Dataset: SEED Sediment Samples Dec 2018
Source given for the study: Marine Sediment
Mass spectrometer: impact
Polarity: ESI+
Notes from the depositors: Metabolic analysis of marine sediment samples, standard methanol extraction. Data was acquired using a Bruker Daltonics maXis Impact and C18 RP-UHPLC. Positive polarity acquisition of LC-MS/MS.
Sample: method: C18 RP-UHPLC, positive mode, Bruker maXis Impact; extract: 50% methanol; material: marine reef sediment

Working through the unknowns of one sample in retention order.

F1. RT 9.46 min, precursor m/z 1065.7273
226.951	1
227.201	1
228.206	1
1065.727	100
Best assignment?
Best ion formula, uncertain: C56H105O18+. Another ion of the same compound would help confirm this.

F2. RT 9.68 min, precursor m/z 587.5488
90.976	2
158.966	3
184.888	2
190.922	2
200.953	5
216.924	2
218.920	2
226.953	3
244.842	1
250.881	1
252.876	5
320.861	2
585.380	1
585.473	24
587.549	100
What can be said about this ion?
Likely inorganic or metal-containing ion. (p = 0.80)

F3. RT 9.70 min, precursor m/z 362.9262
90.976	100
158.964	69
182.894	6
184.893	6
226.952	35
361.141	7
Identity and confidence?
Likely inorganic or metal-containing ion. (p = 0.80)

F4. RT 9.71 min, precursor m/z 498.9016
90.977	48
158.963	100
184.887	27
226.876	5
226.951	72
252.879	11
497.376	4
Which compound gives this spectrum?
Reads as salt cluster ion (C7H3O10F6Na6+). (p = 0.96)

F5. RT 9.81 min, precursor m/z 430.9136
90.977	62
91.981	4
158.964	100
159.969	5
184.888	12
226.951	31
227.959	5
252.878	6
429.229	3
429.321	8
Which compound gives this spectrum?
Reads as salt cluster ion (C6H6O12Na7+). (p = 0.84)

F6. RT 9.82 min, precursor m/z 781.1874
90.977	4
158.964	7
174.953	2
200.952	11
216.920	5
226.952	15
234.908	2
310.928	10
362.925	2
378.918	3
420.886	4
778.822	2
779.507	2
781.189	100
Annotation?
Likely siloxane background ion. This scan alone may not settle the call. (p = 0.93)

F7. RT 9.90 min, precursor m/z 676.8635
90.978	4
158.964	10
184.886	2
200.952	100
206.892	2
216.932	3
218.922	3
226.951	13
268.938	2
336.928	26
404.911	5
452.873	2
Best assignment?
Likely inorganic or metal-containing ion. (p = 0.80)

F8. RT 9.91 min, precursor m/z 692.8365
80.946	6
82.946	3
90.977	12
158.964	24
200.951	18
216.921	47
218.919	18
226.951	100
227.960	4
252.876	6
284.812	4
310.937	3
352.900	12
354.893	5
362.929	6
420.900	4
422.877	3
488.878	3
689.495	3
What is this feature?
Likely inorganic or metal-containing ion. (p = 0.80)
